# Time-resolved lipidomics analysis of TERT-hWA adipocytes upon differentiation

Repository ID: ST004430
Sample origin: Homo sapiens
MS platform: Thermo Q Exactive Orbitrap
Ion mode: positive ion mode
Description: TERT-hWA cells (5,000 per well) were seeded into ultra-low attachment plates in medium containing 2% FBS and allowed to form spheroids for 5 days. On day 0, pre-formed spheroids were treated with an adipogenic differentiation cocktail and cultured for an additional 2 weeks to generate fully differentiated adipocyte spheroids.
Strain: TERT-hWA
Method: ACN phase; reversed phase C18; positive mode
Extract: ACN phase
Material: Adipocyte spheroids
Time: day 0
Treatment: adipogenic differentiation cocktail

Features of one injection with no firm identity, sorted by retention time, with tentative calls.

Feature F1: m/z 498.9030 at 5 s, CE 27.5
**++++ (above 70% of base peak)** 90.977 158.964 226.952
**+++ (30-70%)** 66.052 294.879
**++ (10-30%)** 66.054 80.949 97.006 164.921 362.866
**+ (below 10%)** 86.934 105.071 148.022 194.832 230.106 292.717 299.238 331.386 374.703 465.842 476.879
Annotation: Probably not a sample metabolite as such: salt cluster ion, C7H3O10F6Na6+.

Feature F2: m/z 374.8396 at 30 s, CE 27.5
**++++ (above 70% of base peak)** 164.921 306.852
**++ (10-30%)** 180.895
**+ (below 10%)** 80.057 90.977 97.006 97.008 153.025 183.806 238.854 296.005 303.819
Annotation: Reads as inorganic or metal-containing ion.

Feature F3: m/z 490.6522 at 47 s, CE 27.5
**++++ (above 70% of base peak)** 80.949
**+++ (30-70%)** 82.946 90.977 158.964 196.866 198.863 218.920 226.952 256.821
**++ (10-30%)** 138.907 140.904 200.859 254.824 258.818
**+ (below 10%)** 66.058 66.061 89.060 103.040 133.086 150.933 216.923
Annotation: Reads as inorganic or metal-containing ion.

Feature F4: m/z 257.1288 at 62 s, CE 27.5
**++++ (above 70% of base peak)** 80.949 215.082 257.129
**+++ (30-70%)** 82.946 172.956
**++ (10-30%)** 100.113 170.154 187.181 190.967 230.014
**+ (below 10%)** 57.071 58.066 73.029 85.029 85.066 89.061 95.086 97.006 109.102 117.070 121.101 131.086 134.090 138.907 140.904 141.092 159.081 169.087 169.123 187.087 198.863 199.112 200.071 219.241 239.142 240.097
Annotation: Losses from the precursor: C3H6 to 215.082. Fragments with one fitting formula: 100.113 C6H14N+. Formula: undetermined. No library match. The spectrum may be mixed.

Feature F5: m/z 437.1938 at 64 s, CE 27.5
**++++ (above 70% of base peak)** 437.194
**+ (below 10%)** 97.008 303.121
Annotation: Best ion formula, uncertain: C24H30NaO6+. A better scan would help confirm this.
Peak assignments: 303.121 = C15H20NaO5+ | 437.194 = precursor

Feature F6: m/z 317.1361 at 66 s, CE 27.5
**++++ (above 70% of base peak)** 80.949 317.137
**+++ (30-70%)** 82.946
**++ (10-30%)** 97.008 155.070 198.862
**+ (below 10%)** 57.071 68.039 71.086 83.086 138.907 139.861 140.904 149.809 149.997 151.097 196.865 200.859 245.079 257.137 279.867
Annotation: Fragments with one fitting formula: 155.070 C8H11O3+, 83.086 C6H11+. Formula: undetermined. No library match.

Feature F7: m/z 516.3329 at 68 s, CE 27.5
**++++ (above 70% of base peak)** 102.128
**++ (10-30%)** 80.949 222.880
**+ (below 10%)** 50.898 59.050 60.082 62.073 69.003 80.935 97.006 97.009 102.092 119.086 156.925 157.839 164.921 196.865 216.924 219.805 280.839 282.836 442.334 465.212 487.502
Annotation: Fragments with one fitting formula: 119.086 C9H11+, 102.128 C6H16N+, 102.092 C5H12NO+. Ranked ion formulas (unconfirmed): C30H46NO6+ 0.21. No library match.

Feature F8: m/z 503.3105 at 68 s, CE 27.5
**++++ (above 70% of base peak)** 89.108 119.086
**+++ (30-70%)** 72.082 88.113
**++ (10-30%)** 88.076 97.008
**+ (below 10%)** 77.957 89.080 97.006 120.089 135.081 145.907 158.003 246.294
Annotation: Fragments with one fitting formula: 135.081 C9H11O+, 119.086 C9H11+, 89.108 C4H13N2+, 88.113 C5H14N+. Formula: undetermined. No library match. The spectrum may be mixed.
